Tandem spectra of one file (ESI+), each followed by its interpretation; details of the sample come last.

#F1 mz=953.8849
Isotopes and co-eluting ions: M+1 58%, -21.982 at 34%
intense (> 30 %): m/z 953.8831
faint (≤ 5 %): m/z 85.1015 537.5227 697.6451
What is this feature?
Tentative composition C61H118NaO5+. RT = 18.8 min Collision energy 25.
Peaks:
  85.1015 = C6H13+
  537.5227 = C35H69O3+
  697.6451 = C45H86NaO3+
  953.8831 = precursor

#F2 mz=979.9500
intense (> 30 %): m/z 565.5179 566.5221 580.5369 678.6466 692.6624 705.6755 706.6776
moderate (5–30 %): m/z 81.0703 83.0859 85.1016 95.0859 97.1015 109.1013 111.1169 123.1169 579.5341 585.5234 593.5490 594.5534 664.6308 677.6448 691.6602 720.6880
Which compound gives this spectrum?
Fragments with one fitting formula: 123.1169 C9H15+, 111.1169 C8H15+, 109.1013 C8H13+, 97.1015 C7H13+, 95.0859 C7H11+, 85.1016 C6H13+, 83.0859 C6H11+, 81.0703 C6H9+. The spectrum may be mixed. RT = 18.8 min Collision energy 25.

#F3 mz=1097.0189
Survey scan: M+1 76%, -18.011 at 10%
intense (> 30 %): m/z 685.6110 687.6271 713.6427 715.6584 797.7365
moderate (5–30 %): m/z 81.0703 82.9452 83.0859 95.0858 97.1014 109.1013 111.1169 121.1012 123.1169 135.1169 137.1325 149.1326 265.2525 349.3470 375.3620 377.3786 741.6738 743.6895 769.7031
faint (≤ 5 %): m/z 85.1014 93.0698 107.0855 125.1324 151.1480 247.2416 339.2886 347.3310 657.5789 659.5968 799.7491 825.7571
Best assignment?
Likely formula C71H130O6 ([M+NH4]+, ion C71H134NO6+). RT = 18.8 min Collision energy 25.
Peaks:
  81.0703 = C6H9+
  83.0859 = C6H11+
  95.0858 = C7H11+
  97.1014 = C7H13+
  109.1013 = C8H13+
  111.1169 = C8H15+
  121.1012 = C9H13+
  123.1169 = C9H15+
  135.1169 = C10H15+
  137.1325 = C10H17+
  149.1326 = C11H17+
  247.2416 = C18H31+
  265.2525 = C18H33O+
  339.2886 = C21H39O3+
  347.3310 = C24H43O+
  349.3470 = C24H45O+
  375.3620 = C26H47O+
  377.3786 = C26H49O+
  659.5968 = C43H79O4+
  687.6271 = C45H83O4+
  713.6427 = C47H85O4+
  715.6584 = C47H87O4+
  741.6738 = C49H89O4+
  743.6895 = C49H91O4+
  797.7365 = C53H97O4+

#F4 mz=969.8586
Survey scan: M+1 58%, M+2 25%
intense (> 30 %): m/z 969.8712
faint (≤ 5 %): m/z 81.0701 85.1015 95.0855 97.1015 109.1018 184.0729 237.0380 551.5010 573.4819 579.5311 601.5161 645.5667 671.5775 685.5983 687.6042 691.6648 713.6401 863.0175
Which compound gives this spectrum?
Fragments with one fitting formula: 97.1015 C7H13+, 95.0855 C7H11+, 85.1015 C6H13+, 81.0701 C6H9+. RT = 18.8 min Collision energy 25.

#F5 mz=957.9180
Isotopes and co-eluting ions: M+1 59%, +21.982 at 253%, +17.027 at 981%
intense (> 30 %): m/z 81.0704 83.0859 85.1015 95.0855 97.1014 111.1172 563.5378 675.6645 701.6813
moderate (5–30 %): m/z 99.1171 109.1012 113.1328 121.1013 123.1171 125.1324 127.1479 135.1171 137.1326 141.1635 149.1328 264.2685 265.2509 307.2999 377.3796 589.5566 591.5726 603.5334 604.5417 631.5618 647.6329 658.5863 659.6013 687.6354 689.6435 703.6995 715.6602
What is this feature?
Tentative composition C63H121O5+. RT = 18.8 min Collision energy 25.
Peaks:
  81.0704 = C6H9+
  83.0859 = C6H11+
  85.1015 = C6H13+
  95.0855 = C7H11+
  97.1014 = C7H13+
  99.1171 = C7H15+
  109.1012 = C8H13+
  111.1172 = C8H15+
  113.1328 = C8H17+
  121.1013 = C9H13+
  123.1171 = C9H15+
  125.1324 = C9H17+
  127.1479 = C9H19+
  135.1171 = C10H15+
  137.1326 = C10H17+
  141.1635 = C10H21+
  149.1328 = C11H17+
  307.2999 = C21H39O+
  589.5566 = C39H73O3+
  591.5726 = C39H75O3+
  603.5334 = C39H71O4+
  604.5417 = C39H72O4+•
  647.6329 = C43H83O3+
  675.6645 = C45H87O3+
  689.6435 = C45H85O4+
  701.6813 = C47H89O3+
  715.6602 = C47H87O4+

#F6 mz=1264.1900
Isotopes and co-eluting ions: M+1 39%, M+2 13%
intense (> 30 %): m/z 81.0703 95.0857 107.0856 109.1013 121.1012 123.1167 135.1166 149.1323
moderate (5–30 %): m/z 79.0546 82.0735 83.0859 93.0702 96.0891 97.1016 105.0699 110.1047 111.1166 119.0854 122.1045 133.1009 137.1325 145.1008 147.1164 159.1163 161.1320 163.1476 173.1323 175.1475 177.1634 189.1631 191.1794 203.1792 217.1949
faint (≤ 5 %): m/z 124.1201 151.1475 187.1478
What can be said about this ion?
Fragments with one fitting formula: 173.1323 C13H17+, 149.1323 C11H17+, 147.1164 C11H15+, 145.1008 C11H13+, 137.1325 C10H17+, 135.1166 C10H15+, 133.1009 C10H13+, 123.1167 C9H15+, 121.1012 C9H13+, 119.0854 C9H11+, 111.1166 C8H15+, 109.1013 C8H13+, 107.0856 C8H11+, 105.0699 C8H9+, 97.1016 C7H13+, 95.0857 C7H11+, 93.0702 C7H9+, 83.0859 C6H11+, 81.0703 C6H9+, 79.0546 C6H7+. RT = 18.8 min Collision energy 25.

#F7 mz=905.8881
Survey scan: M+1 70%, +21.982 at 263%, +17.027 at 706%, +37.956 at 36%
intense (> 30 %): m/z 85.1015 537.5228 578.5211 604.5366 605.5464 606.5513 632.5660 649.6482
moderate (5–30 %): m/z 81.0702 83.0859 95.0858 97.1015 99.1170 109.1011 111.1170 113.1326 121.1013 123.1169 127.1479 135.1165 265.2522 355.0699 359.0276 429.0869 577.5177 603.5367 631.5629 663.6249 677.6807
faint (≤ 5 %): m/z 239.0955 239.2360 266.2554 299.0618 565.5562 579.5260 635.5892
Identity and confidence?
Fragments with one fitting formula: 135.1165 C10H15+, 127.1479 C9H19+, 123.1169 C9H15+, 121.1013 C9H13+, 113.1326 C8H17+, 111.1170 C8H15+, 109.1011 C8H13+, 99.1170 C7H15+, 97.1015 C7H13+, 95.0858 C7H11+, 85.1015 C6H13+, 83.0859 C6H11+, 81.0702 C6H9+. RT = 18.8 min Collision energy 25.

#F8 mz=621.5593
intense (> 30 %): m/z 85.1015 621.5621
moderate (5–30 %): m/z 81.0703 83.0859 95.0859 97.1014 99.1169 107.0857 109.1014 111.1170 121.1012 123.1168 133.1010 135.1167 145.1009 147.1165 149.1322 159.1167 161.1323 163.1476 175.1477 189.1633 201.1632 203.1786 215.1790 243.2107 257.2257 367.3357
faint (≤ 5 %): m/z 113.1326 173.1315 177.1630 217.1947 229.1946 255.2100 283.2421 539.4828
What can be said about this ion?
Ranked ion formulas (unconfirmed): C43H73O2+ (87% of fragment height). Under C43H73O2+: peaks explained: 539.4828 C37H63O2+, 367.3357 C27H43+, 283.2421 C21H31+, 257.2257 C19H29+, 255.2100 C19H27+, 243.2107 C18H27+, 229.1946 C17H25+, 217.1947 C16H25+, 215.1790 C16H23+, 203.1786 C15H23+, 201.1632 C15H21+, 189.1633 C14H21+, 177.1630 C13H21+, 175.1477 C13H19+, 163.1476 C12H19+, 161.1323 C12H17+, 159.1167 C12H15+, 149.1322 C11H17+, 147.1165 C11H15+, 145.1009 C11H13+, 135.1167 C10H15+, 133.1010 C10H13+, 123.1168 C9H15+, 121.1012 C9H13+, 113.1326 C8H17+, 111.1170 C8H15+, 109.1014 C8H13+, 107.0857 C8H11+, 99.1169 C7H15+, 97.1014 C7H13+, 95.0859 C7H11+, 85.1015 C6H13+, 83.0859 C6H11+, 81.0703 C6H9+. The spectrum may be mixed. RT = 18.8 min Collision energy 25.

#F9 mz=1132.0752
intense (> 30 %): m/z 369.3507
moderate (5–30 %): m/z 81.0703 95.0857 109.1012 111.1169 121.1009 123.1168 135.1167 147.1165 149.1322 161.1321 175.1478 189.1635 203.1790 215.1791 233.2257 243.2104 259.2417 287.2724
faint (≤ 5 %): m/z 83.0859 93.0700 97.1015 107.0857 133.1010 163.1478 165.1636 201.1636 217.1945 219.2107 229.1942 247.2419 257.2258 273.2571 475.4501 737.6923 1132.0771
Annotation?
Fragments with one fitting formula: 161.1321 C12H17+, 149.1322 C11H17+, 147.1165 C11H15+, 135.1167 C10H15+, 123.1168 C9H15+, 121.1009 C9H13+, 111.1169 C8H15+, 109.1012 C8H13+, 95.0857 C7H11+, 81.0703 C6H9+. RT = 18.9 min Collision energy 25.

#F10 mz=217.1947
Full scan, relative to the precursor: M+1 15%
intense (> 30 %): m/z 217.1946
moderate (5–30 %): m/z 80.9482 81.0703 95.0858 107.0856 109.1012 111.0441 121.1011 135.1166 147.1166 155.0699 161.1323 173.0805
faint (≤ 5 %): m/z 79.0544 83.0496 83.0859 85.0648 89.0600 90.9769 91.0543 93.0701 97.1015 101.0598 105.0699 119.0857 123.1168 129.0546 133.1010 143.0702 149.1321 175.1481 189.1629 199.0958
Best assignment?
Tentative composition C16H25+. RT = 18.9 min Collision energy 25.

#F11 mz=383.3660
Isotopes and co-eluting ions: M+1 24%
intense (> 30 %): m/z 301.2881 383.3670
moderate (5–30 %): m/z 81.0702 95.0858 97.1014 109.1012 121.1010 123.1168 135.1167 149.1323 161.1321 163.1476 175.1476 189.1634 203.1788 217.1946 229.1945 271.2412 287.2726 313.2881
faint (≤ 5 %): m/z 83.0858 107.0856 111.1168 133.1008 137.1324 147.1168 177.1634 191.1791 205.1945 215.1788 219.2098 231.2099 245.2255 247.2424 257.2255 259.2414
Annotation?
Ion formula C28H47+; adduct and structure open. RT = 18.9 min Collision energy 25.
Peaks:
  81.0702 = C6H9+
  83.0858 = C6H11+
  95.0858 = C7H11+
  97.1014 = C7H13+
  107.0856 = C8H11+
  109.1012 = C8H13+
  111.1168 = C8H15+
  121.1010 = C9H13+
  123.1168 = C9H15+
  133.1008 = C10H13+
  135.1167 = C10H15+
  137.1324 = C10H17+
  147.1168 = C11H15+
  149.1323 = C11H17+
  161.1321 = C12H17+
  163.1476 = C12H19+
  175.1476 = C13H19+
  177.1634 = C13H21+
  189.1634 = C14H21+ loss of C14H26
  191.1791 = C14H23+ loss of C14H24
  203.1788 = C15H23+ loss of C13H24
  205.1945 = C15H25+ loss of C13H22
  215.1788 = C16H23+ loss of C12H24
  217.1946 = C16H25+ loss of C12H22
  229.1945 = C17H25+ loss of C11H22
  231.2099 = C17H27+ loss of C11H20
  245.2255 = C18H29+ loss of C10H18
  247.2424 = C18H31+ loss of C10H16
  259.2414 = C19H31+ loss of C9H16
  271.2412 = C20H31+ loss of C8H16
  287.2726 = C21H35+ loss of C7H12
  383.3670 = precursor

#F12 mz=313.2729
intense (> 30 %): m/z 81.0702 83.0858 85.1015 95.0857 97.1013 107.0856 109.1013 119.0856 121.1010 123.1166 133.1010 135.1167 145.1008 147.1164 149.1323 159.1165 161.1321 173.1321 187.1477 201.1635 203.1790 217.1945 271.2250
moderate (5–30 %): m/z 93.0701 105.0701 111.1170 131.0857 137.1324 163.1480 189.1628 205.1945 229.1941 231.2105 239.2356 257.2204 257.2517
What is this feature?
Tentative composition C19H37O3+. The spectrum may be mixed. RT = 18.9 min Collision energy 25.
Peaks:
  81.0702 = C6H9+
  83.0858 = C6H11+
  85.1015 = C6H13+
  93.0701 = C7H9+
  95.0857 = C7H11+
  97.1013 = C7H13+
  105.0701 = C8H9+
  107.0856 = C8H11+
  109.1013 = C8H13+
  111.1170 = C8H15+
  119.0856 = C9H11+ loss of C10H26O3
  121.1010 = C9H13+ loss of C10H24O3
  123.1166 = C9H15+ loss of C10H22O3
  131.0857 = C10H11+ loss of C9H26O3
  133.1010 = C10H13+ loss of C9H24O3
  135.1167 = C10H15+ loss of C9H22O3
  137.1324 = C10H17+ loss of C9H20O3
  145.1008 = C11H13+ loss of C8H24O3
  147.1164 = C11H15+ loss of C8H22O3
  149.1323 = C11H17+ loss of C8H20O3
  159.1165 = C12H15+ loss of C7H22O3
  161.1321 = C12H17+ loss of C7H20O3
  163.1480 = C12H19+ loss of C7H18O3
  217.1945 = C16H25+ loss of C3H12O3
  231.2105 = C17H27+ loss of C2H10O3

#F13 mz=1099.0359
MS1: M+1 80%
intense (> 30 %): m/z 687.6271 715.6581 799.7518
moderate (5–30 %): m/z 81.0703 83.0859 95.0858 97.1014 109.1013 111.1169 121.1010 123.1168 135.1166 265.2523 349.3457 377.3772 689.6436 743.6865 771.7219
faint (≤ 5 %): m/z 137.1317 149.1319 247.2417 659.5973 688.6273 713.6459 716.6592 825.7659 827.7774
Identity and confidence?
Likely formula C71H132O6 ([M+NH4]+, ion C71H136NO6+). RT = 18.9 min Collision energy 25.
Peaks:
  81.0703 = C6H9+
  83.0859 = C6H11+
  95.0858 = C7H11+
  97.1014 = C7H13+
  109.1013 = C8H13+
  111.1169 = C8H15+
  121.1010 = C9H13+
  123.1168 = C9H15+
  135.1166 = C10H15+
  265.2523 = C18H33O+
  349.3457 = C24H45O+
  377.3772 = C26H49O+
  687.6271 = C45H83O4+
  689.6436 = C45H85O4+
  715.6581 = C47H87O4+
  771.7219 = C51H95O4+
  799.7518 = C53H99O4+

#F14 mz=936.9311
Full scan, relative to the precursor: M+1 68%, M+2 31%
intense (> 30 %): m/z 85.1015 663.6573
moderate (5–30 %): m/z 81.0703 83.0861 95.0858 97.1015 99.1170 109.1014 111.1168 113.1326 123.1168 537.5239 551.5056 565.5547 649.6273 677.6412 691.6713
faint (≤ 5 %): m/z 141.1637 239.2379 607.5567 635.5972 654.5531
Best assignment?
Fragments with one fitting formula: 123.1168 C9H15+, 113.1326 C8H17+, 111.1168 C8H15+, 109.1014 C8H13+, 99.1170 C7H15+, 97.1015 C7H13+, 95.0858 C7H11+, 85.1015 C6H13+, 83.0861 C6H11+, 81.0703 C6H9+. RT = 18.9 min Collision energy 25.

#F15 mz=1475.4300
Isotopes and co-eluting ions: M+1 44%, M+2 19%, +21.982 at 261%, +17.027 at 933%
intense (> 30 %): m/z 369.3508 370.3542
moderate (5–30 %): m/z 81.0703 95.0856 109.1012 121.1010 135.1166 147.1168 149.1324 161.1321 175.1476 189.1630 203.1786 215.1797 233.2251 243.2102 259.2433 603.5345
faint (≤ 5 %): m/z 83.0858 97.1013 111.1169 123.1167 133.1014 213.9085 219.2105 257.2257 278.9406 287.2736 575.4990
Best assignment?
Fragments with one fitting formula: 161.1321 C12H17+, 149.1324 C11H17+, 147.1168 C11H15+, 135.1166 C10H15+, 121.1010 C9H13+, 109.1012 C8H13+, 95.0856 C7H11+, 81.0703 C6H9+. RT = 18.9 min Collision energy 25.

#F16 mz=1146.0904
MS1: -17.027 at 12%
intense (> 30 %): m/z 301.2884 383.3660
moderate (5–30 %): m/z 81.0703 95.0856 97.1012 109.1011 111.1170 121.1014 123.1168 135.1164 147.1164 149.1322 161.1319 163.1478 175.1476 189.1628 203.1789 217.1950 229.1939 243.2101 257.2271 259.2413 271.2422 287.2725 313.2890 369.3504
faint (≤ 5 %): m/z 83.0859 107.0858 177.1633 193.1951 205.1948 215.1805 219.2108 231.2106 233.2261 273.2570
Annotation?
Fragments with one fitting formula: 163.1478 C12H19+, 149.1322 C11H17+, 123.1168 C9H15+, 121.1014 C9H13+, 111.1170 C8H15+, 109.1011 C8H13+, 97.1012 C7H13+, 95.0856 C7H11+, 81.0703 C6H9+. RT = 19.0 min Collision energy 25.

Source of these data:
Species: Homo sapiens
Acquired on: ABI Sciex 6600 TripleTOF
Genotype: circLARP2 knockout
Strain: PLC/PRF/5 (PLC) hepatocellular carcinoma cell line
Material: Cultured cells
Sample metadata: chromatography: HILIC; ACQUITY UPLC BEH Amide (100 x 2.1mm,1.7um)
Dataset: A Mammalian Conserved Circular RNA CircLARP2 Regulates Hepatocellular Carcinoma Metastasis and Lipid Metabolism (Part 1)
